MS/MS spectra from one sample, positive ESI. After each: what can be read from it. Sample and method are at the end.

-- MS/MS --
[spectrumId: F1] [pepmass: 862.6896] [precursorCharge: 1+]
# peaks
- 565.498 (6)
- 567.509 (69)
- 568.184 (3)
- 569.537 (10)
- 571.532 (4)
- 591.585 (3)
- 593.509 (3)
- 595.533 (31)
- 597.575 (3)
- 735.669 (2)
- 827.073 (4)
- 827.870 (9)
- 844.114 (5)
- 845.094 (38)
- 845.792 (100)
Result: Tentative composition C55H92NO6+. Some main peaks are unassigned, so the spectrum may be mixed. Eluted at 25.1 min.

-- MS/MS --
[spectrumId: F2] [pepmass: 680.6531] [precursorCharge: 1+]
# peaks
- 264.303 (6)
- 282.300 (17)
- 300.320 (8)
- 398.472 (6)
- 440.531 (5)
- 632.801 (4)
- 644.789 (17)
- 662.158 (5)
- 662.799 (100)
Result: The ion is C43H86NO4+. This scan alone may not settle the call. Some main peaks are unassigned, so the spectrum may be mixed. Eluted at 25.2 min.

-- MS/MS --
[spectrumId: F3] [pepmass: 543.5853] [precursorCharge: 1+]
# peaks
- 95.085 (81) C7H11+
- 97.101 (100) C7H13+
- 109.101 (79) C8H13+
- 111.116 (89) C8H15+
- 123.117 (67) C9H15+
- 125.132 (24) C9H17+
- 137.132 (26) C10H17+
- 139.148 (5) C10H19+
- 151.148 (17) C11H19+
- 165.164 (9) C12H21+
- 179.179 (5) C13H23+
- 249.257 (5) C18H33+
- 263.273 (5) C19H35+
- 277.288 (3)
- 319.335 (17) C23H43+
- 333.351 (6) C24H45+
- 347.367 (7) C25H47+
- 543.586 (69) precursor
Result: Tentative composition C39H75+. Eluted at 25.2 min.

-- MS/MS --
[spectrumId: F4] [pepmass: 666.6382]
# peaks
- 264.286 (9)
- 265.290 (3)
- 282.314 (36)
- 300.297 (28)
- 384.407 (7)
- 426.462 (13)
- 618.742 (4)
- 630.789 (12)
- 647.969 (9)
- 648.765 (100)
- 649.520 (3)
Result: Tentative composition C42H84NO4+. Some main peaks are unassigned, so the spectrum may be mixed. Eluted at 25.2 min.

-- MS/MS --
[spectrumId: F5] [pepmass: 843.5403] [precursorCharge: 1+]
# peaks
- 491.206 (2)
- 503.244 (67) C32H31N4O2+
- 521.254 (16) C32H33N4O3+
- 564.235 (3)
- 565.244 (100) C33H33N4O5+
Result: Tentative composition C53H71N4O5+. Eluted at 25.2 min.

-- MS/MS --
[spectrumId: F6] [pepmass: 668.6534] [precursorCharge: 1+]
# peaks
- 95.085 (3)
- 109.101 (2)
- 252.268 (5) C17H34N+
- 264.268 (39) C18H34N+
- 265.252 (14) C18H33O+
- 270.278 (2)
- 282.279 (62) C18H36NO+
- 283.282 (2)
- 300.289 (62) C18H38NO2+
- 301.293 (2)
- 318.300 (24) C18H40NO3+
- 368.388 (17) C24H50NO+
- 632.634 (21) C42H82NO2+ (loss of 2 H2O)
- 650.644 (100) C42H84NO3+ (loss of H2O)
- 668.647 (6) precursor
Result: Probably Cer 42:0;O3, C42H85NO4, as [M+H]+. Eluted at 25.2 min.

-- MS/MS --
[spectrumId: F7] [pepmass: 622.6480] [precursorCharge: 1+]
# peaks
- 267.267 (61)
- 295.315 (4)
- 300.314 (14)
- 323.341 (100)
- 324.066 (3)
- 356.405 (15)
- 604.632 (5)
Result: Tentative composition C41H84NO2+. This scan alone may not settle the call. Some main peaks are unassigned, so the spectrum may be mixed. Eluted at 25.2 min.

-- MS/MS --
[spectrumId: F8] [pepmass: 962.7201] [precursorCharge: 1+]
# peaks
- 267.197 (4)
- 285.174 (3)
- 359.271 (11) C27H35+
- 643.583 (100) C39H79O6+
- 645.574 (3)
- 944.107 (4)
- 945.130 (12)
- 945.884 (20)
Result: Tentative composition C63H96NO6+. Eluted at 25.2 min.

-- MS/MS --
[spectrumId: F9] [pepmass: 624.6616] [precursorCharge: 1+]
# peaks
- 97.101 (2) C7H13+
- 111.116 (1) C8H15+
- 266.284 (1) C18H36N+
- 267.268 (10) C18H35O+
- 268.271 (14)
- 269.274 (5)
- 284.294 (2) C18H38NO+
- 296.328 (1)
- 300.326 (21) C19H42NO+
- 312.326 (2) C20H42NO+
- 323.330 (9) C22H43O+
- 324.334 (17)
- 325.337 (9)
- 340.357 (2) C22H46NO+
- 356.388 (20) C23H50NO+
- 368.374 (1)
- 606.613 (8)
- 624.664 (100) precursor
Result: Tentative composition C41H86NO2+. This scan alone may not settle the call. Eluted at 25.3 min.

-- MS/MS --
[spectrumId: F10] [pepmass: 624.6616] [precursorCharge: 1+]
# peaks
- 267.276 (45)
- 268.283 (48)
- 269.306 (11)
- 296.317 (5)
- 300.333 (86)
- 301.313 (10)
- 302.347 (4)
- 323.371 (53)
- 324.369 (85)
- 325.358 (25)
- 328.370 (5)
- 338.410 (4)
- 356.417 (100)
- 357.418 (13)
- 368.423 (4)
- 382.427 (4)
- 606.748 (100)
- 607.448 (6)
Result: Tentative composition C41H86NO2+. This scan alone may not settle the call. Some main peaks are unassigned, so the spectrum may be mixed. Eluted at 25.3 min.

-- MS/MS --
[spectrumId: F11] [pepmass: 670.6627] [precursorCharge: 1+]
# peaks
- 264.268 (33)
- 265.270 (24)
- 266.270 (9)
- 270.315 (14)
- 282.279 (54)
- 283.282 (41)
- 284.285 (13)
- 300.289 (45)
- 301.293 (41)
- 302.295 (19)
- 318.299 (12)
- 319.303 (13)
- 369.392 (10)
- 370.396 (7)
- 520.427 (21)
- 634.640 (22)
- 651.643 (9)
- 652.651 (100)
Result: Mass differences fit H2O to 652.651, 2 H2O to 634.640. Formula: undetermined. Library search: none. Eluted at 25.3 min.

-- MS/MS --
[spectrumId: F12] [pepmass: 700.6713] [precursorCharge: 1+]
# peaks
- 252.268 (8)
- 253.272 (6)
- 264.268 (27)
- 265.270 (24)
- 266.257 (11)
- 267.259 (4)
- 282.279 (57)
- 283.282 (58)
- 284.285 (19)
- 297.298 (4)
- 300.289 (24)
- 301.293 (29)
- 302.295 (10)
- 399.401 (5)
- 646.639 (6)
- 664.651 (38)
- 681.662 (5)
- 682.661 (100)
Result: Tentative composition C43H88NO5+. What was isolated is the M+2 isotope of that ion. Eluted at 25.3 min.

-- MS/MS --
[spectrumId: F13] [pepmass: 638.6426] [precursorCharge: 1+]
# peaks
- 284.294 (12) C18H38NO+
- 298.310 (4)
- 310.346 (10) C21H44N+
- 326.341 (5) C21H44NO+
- 327.344 (6)
- 328.349 (3)
- 336.362 (12) C23H46N+
- 354.372 (26) C23H48NO+
- 372.383 (5) C23H50NO2+
- 382.403 (3)
- 602.623 (12) C41H80NO+ (loss of 2 H2O)
- 606.617 (5) C40H80NO2+ (loss of CH4O)
- 620.633 (100) C41H82NO2+ (loss of H2O)
Result: Probably Cer 41:0;O2, C41H83NO3, as [M+H]+. Eluted at 25.3 min.

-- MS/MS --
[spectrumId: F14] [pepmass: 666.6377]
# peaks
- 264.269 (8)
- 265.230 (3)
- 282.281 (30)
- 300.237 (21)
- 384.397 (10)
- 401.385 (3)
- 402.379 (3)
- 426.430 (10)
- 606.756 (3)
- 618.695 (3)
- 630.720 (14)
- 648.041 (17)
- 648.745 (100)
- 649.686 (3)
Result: Tentative composition C42H84NO4+. Some main peaks are unassigned, so the spectrum may be mixed. Eluted at 25.4 min.

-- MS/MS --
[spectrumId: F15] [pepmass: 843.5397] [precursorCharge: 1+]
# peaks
- 491.207 (2)
- 503.244 (66) C32H31N4O2+
- 521.254 (15) C32H33N4O3+
- 564.232 (2)
- 565.244 (100) C33H33N4O5+
- 577.388 (7)
Result: Tentative composition C53H71N4O5+. Eluted at 25.4 min.

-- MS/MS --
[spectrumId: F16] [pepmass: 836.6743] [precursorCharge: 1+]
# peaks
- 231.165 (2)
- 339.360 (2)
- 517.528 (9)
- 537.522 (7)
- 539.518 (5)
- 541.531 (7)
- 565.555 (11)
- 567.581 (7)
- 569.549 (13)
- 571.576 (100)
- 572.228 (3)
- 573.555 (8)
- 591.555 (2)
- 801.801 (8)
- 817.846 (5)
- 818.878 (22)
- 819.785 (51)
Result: Tentative composition C53H90NO6+. This scan alone may not settle the call. Eluted at 25.4 min.

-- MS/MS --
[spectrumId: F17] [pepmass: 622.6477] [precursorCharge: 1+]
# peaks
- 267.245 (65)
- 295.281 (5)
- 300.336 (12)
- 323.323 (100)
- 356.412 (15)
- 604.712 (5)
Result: Tentative composition C41H84NO2+. This scan alone may not settle the call. Some main peaks are unassigned, so the spectrum may be mixed. Eluted at 25.4 min.

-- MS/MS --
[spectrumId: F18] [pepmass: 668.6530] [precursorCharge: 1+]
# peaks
- 95.085 (3)
- 252.268 (5) C17H34N+
- 264.268 (39) C18H34N+
- 265.252 (16) C18H33O+
- 282.279 (63) C18H36NO+
- 283.282 (7)
- 300.289 (64) C18H38NO2+
- 301.292 (6)
- 318.300 (22) C18H40NO3+
- 366.409 (3)
- 368.388 (17) C24H50NO+
- 394.439 (3)
- 412.414 (9) C26H54NO2+
- 423.419 (3)
- 440.445 (9) C28H58NO2+
- 632.634 (20) C42H82NO2+ (loss of 2 H2O)
- 649.628 (5)
- 650.643 (100) C42H84NO3+ (loss of H2O)
Result: Probably Cer 42:0;O3, C42H85NO4, as [M+H]+. Eluted at 25.4 min.

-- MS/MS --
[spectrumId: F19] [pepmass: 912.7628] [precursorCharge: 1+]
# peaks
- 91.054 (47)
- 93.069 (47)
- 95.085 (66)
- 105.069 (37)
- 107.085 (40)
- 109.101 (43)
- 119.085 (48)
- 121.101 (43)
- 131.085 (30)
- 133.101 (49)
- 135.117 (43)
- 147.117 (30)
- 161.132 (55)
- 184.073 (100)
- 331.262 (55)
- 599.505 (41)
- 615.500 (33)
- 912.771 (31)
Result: Fragments with one fitting formula: 161.132 C12H17+, 147.117 C11H15+, 135.117 C10H15+, 133.101 C10H13+, 131.085 C10H11+, 121.101 C9H13+, 119.085 C9H11+, 109.101 C8H13+, 107.085 C8H11+, 105.069 C8H9+, 95.085 C7H11+, 93.069 C7H9+, 91.054 C7H7+. Often a marker: 91.054 (benzyl or tropylium); isomers are possible. Formula: undetermined. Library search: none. Eluted at 25.4 min.

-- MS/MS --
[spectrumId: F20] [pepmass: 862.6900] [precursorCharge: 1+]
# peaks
- 231.201 (3)
- 311.361 (3)
- 337.279 (3)
- 543.521 (25)
- 563.526 (3)
- 565.532 (23) C40H69O+
- 567.518 (25)
- 569.538 (3)
- 591.589 (8)
- 595.606 (14) C42H77N+•
- 597.585 (100) C41H75NO+•
- 599.675 (10)
- 827.807 (11)
- 830.971 (4)
- 844.996 (41)
- 845.829 (84)
Result: Tentative composition C55H92NO6+. Eluted at 25.5 min.

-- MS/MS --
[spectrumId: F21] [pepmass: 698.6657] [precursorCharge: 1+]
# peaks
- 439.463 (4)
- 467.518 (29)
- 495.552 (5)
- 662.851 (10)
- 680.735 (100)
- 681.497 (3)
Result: Reads as inorganic or metal-containing ion. Eluted at 25.5 min.

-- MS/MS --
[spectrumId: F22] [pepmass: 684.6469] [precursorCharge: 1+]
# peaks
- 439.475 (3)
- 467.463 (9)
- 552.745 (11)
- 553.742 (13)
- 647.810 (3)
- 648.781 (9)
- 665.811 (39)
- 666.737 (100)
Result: The ion is C42H86NO5+. This scan alone may not settle the call. Some main peaks are unassigned, so the spectrum may be mixed. Eluted at 25.5 min.

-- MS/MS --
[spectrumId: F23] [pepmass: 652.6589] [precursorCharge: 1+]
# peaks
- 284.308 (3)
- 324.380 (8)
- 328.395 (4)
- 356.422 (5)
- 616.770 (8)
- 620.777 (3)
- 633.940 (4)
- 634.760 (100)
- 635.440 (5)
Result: The ion is C42H86NO3+. This scan alone may not settle the call. Some main peaks are unassigned, so the spectrum may be mixed. Eluted at 25.5 min.

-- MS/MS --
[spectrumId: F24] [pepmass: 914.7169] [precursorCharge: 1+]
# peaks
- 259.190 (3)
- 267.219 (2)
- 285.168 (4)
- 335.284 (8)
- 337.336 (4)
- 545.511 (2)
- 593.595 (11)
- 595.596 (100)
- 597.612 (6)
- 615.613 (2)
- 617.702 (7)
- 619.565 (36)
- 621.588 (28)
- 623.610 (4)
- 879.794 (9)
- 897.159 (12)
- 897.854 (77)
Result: The ion is C59H96NO6+. This scan alone may not settle the call. Some main peaks are unassigned, so the spectrum may be mixed. Eluted at 25.5 min.

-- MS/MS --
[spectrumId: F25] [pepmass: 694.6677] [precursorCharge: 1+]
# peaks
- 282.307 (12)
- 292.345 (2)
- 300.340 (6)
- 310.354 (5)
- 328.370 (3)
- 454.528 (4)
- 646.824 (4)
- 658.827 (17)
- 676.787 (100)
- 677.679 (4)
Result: The ion is C44H88NO4+. This scan alone may not settle the call. Some main peaks are unassigned, so the spectrum may be mixed. Eluted at 25.6 min.

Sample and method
Source given for the study: soil microbial community
Instrument: LTQ Orbitrap Velos Pro
Preparation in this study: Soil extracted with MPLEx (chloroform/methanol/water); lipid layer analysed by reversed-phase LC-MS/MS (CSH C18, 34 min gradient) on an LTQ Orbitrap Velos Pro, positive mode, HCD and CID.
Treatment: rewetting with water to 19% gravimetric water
Time: 20 min after wet-up
Material: arid grassland soil
Method: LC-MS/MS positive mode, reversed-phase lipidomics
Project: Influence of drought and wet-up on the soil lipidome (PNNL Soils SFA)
Keywords: soil lipidomics, drought, wet-up
